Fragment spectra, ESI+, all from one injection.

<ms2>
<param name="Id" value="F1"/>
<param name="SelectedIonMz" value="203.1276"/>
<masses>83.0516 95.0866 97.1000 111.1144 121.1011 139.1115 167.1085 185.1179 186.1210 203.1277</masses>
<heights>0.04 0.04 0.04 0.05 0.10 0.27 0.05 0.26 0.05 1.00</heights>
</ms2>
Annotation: Ion C10H19O4+, likely [M+H]+ of C10H18O4; structure open. This scan alone may not settle the call. It comes off at 3.7 min.
Peaks: 203.1277 precursor | 185.1179 C10H17O3+ | 139.1115 C9H15O+ | 121.1011 C9H13+ | 97.1000 C7H13+

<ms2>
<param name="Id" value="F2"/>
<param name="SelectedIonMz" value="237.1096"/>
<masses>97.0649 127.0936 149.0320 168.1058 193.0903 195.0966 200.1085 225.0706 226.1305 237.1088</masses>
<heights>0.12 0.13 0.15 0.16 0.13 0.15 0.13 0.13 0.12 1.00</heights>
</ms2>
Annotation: Ion formula probably C11H18NaO4+. Another ion of the same compound would help confirm this. Some main peaks are unassigned, so the spectrum may be mixed. It comes off at 3.7 min.

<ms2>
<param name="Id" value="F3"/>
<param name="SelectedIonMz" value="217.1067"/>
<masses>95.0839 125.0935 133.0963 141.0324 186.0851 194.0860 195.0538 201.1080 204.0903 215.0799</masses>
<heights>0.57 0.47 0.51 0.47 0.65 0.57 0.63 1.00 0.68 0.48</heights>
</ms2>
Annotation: No annotation. It comes off at 3.7 min.

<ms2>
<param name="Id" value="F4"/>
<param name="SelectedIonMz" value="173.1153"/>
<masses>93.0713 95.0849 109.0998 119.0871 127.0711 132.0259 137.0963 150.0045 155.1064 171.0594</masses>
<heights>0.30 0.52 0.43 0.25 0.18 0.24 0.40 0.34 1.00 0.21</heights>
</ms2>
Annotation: Ion formula probably C9H17O3+. This scan alone may not settle the call. It comes off at 3.7 min.

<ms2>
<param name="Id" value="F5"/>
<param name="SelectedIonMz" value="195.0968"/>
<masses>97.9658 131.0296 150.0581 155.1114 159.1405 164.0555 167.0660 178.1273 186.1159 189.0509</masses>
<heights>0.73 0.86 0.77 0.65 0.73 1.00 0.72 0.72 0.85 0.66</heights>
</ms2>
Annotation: Precursor loses C2H4 to 167.0660, CH5N to 164.0555. It comes off at 3.8 min.

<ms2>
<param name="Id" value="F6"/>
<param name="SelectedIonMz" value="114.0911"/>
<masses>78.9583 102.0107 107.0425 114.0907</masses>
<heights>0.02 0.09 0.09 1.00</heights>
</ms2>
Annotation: The ion is C6H12NO+. It comes off at 3.8 min.

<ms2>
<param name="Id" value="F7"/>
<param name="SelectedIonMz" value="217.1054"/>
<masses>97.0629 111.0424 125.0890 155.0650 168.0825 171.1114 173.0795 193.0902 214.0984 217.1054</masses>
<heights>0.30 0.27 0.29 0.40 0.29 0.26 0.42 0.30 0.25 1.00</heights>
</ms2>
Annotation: Ion formula probably C10H17O5+. The call may need more than this one scan. Some main peaks are unassigned, so the spectrum may be mixed. It comes off at 3.8 min.

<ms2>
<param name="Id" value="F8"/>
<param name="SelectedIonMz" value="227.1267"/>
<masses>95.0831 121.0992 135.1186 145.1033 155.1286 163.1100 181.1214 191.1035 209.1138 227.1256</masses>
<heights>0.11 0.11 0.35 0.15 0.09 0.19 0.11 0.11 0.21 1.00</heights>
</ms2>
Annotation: The ion is C12H19O4+. It comes off at 3.8 min.

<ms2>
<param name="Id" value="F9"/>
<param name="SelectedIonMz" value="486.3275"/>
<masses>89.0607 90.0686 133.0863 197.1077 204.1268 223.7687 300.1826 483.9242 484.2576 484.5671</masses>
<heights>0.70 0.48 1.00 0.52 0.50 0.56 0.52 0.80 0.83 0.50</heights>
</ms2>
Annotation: Ion formula probably C22H48NO10+. Another ion of the same compound would help confirm this. Some main peaks are unassigned, so the spectrum may be mixed. It comes off at 3.9 min.

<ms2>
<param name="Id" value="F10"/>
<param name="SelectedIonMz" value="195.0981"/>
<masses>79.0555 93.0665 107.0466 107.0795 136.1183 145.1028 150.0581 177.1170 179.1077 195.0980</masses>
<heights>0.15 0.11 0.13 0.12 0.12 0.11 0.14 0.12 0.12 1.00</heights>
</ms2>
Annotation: The ion is C9H16NaO3+. Another ion of the same compound would help confirm this. It comes off at 3.9 min.

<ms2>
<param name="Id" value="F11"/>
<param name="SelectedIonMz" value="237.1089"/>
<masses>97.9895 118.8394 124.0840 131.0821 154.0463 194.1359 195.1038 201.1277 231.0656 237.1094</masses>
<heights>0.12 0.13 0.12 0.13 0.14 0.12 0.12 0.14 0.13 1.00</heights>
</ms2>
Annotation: Ion formula probably C11H18NaO4+. Another ion of the same compound would help confirm this. It comes off at 3.9 min.

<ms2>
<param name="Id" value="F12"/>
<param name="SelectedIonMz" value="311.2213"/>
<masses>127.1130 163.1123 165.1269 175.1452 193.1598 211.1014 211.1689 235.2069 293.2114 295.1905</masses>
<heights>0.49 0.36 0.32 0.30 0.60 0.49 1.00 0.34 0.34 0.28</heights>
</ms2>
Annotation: The ion is C18H31O4+. It comes off at 4.0 min.

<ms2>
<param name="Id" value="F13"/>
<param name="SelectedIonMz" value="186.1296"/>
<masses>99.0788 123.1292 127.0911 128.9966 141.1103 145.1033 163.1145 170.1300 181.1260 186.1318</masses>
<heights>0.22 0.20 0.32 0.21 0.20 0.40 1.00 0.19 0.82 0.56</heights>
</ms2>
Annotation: No confident match or formula. It comes off at 4.0 min.

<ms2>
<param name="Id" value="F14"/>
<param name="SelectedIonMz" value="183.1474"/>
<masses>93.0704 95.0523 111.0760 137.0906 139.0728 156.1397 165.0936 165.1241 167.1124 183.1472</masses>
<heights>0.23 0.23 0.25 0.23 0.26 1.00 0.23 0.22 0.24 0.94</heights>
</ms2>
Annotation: Ion formula probably C10H19N2O+. This scan alone may not settle the call. Some main peaks are unassigned, so the spectrum may be mixed. It comes off at 4.0 min.

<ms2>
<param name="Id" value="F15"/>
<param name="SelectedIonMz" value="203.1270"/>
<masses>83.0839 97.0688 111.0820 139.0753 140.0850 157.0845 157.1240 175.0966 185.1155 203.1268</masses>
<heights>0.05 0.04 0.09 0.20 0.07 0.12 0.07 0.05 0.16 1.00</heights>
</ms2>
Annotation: The ion is C10H19O4+. It comes off at 4.0 min.

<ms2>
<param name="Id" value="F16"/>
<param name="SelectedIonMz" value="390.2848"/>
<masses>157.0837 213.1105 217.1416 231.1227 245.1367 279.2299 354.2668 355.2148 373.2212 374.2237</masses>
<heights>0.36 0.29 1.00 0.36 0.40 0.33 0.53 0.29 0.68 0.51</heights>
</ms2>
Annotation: No annotation. It comes off at 4.0 min.

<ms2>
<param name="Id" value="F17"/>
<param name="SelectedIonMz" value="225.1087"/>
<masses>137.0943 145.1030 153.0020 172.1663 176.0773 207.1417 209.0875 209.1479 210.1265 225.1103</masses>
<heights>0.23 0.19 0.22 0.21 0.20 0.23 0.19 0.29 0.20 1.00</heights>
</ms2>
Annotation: The ion is C10H18NaO4+. Another ion of the same compound would help confirm this. Some main peaks are unassigned, so the spectrum may be mixed. It comes off at 4.1 min.

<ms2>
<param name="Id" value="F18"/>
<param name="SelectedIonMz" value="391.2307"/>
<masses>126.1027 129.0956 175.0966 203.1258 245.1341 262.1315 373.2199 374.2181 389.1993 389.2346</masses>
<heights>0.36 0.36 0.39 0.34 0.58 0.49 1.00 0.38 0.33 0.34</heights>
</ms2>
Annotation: [M+H]+ of C20H32F2O5; best candidate, uncertain: Lubiprostone, CCCCC(F)(F)C1(O)CCC2C(CC(=O)C2CCCCCCC(=O)O)O1. This scan alone may not settle the call. It comes off at 4.1 min.
Peaks: 373.2199 C20H31F2O4+ | 245.1341 C13H19F2O2+ | 203.1258 C10H19O4+ | 175.0966 C8H15O4+
Structure candidates for C20H32F2O5 [M+H]+, most likely first: Lubiprostone, CCCCC(F)(F)C1(O)CCC2C(CC(=O)C2CCCCCCC(=O)O)O1 51% | CCCCCC(C(=O)O)C1C(=O)CC2OC(O)(C(F)(F)CCCC)CCC21 3% | other 46%

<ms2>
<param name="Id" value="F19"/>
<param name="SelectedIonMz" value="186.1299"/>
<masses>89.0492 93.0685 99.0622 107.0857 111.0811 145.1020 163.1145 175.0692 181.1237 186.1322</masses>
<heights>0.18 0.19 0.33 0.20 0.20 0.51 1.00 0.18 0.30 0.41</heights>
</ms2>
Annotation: By mass alone: 107.0857 C8H11+. It comes off at 4.1 min.

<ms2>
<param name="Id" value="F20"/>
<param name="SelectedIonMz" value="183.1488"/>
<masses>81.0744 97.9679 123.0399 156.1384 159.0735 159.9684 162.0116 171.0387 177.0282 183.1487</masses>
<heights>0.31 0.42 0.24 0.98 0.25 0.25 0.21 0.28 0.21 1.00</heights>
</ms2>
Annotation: Ion formula probably C10H19N2O+. Some main peaks are unassigned, so the spectrum may be mixed. It comes off at 4.1 min.

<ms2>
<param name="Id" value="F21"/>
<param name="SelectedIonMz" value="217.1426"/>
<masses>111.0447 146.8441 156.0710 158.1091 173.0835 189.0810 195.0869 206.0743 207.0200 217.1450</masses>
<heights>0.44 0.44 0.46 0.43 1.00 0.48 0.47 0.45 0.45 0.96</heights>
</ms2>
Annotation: No confident match or formula. It comes off at 4.1 min.

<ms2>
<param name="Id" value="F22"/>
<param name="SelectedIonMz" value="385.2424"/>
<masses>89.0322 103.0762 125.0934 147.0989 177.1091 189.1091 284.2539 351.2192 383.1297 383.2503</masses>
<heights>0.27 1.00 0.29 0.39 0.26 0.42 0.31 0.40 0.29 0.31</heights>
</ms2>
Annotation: Ion formula probably C17H37O9+. Some main peaks are unassigned, so the spectrum may be mixed. It comes off at 4.1 min.

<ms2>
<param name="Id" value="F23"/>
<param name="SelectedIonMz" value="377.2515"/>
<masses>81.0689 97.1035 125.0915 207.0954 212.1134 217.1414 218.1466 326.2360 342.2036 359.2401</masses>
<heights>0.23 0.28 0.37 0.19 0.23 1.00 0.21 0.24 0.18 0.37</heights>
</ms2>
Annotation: Ion formula probably C19H37O7+. Some main peaks are unassigned, so the spectrum may be mixed. It comes off at 4.1 min.

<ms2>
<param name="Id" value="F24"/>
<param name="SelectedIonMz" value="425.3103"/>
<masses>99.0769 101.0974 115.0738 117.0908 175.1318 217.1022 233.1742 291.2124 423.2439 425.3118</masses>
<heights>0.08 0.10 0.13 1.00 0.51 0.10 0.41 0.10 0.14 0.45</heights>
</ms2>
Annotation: Likely PPG (7), CC(O)COC(C)COC(C)COC(C)COC(C)COC(C)COC(C)CO (C21H44O8, [M+H]+). Likely class: Organooxygen compounds. It comes off at 4.2 min.
Peaks: 425.3118 precursor | 233.1742 C12H25O4+ | 175.1318 C9H19O3+ | 117.0908 C6H13O2+
Structure candidates for C21H44O8 [M+H]+, most likely first: PPG (7), CC(O)COC(C)COC(C)COC(C)COC(C)COC(C)COC(C)CO 83% | other 17%

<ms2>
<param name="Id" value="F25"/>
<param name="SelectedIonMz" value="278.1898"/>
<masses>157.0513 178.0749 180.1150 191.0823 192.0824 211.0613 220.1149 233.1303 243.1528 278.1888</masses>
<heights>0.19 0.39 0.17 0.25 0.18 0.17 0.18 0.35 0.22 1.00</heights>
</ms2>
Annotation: Ion formula probably C20H24N+. Some main peaks are unassigned, so the spectrum may be mixed. It comes off at 4.3 min.

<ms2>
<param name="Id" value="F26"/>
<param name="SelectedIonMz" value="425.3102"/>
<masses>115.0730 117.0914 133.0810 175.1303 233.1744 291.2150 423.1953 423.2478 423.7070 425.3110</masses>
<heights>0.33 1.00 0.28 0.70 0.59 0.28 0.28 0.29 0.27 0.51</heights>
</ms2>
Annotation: [M+H]+ of C21H44O8; best candidate, uncertain: PPG (7), CC(O)COC(C)COC(C)COC(C)COC(C)COC(C)COC(C)CO. Some main peaks are unassigned, so the spectrum may be mixed. It comes off at 4.3 min.

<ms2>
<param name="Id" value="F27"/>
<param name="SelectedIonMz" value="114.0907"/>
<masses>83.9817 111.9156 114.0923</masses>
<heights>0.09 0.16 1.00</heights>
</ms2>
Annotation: The ion is C6H12NO+. This scan alone may not settle the call. It comes off at 4.3 min.

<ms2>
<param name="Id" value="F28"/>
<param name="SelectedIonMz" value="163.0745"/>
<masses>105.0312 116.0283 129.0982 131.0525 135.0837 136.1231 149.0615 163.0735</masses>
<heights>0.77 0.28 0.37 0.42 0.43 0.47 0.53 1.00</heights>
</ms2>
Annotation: Ion formula probably C10H11O2+. Some main peaks are unassigned, so the spectrum may be mixed. It comes off at 4.3 min.

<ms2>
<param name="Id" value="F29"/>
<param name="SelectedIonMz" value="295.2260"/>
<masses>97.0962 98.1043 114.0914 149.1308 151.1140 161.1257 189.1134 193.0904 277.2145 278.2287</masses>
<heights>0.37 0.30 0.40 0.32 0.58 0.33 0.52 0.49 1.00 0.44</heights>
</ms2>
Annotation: Precursor loses H2O to 277.2145. It comes off at 4.3 min.

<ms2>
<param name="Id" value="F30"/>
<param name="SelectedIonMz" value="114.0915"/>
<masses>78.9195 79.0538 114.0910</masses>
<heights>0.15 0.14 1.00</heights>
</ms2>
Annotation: The ion is C6H12NO+. This scan alone may not settle the call. It comes off at 4.3 min.

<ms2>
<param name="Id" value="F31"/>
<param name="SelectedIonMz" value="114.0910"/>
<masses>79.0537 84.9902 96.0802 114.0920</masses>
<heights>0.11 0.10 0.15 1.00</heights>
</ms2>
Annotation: Ion C6H12NO+, likely [M+H]+ of C6H11NO; structure open. It comes off at 4.4 min.
Peaks: 114.0920 precursor | 96.0802 C6H10N+ | 79.0537 C6H7+
Structure candidates for C6H11NO [M+H]+, most likely first: 8-oxa-3-azabicyclo[3.2.1]octane, C1CC2CNCC1O2 18% | 4-aminocyclohex-3-en-1-ol, NC1=CCC(O)CC1 8% | 3-aminocyclohex-3-en-1-ol, NC1=CCCC(O)C1 4% | other 70%

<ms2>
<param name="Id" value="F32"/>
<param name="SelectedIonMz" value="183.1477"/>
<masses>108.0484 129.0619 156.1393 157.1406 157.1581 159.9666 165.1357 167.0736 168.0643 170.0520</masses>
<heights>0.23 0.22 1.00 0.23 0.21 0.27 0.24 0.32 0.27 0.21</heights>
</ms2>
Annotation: No annotation. It comes off at 4.4 min.

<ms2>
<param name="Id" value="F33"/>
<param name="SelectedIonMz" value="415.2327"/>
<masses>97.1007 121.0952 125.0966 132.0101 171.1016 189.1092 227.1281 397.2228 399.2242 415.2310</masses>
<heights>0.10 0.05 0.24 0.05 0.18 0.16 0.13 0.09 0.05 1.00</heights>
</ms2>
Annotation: Ion formula probably C21H35O8+. Another ion of the same compound would help confirm this. It comes off at 4.4 min.

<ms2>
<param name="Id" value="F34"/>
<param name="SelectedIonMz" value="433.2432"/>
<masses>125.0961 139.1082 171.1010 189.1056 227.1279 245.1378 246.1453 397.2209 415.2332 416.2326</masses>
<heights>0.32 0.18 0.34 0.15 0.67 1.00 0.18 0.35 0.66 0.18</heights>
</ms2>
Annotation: Ion formula probably C21H37O9+. It comes off at 4.5 min.
Peaks: 415.2332 C21H35O8+ | 397.2209 C21H33O7+ | 245.1378 C12H21O5+ | 227.1279 C12H19O4+ | 171.1010 C9H15O3+ | 125.0961 C8H13O+

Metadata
Sample origin: Homo sapiens
MS platform: maXis
This injection: extract: ethanol-water (1:1); clinical group: healthy; method: C18 reverse phase, ESI positive, maXis Impact HD; material: skin swab, middle finger
Dataset: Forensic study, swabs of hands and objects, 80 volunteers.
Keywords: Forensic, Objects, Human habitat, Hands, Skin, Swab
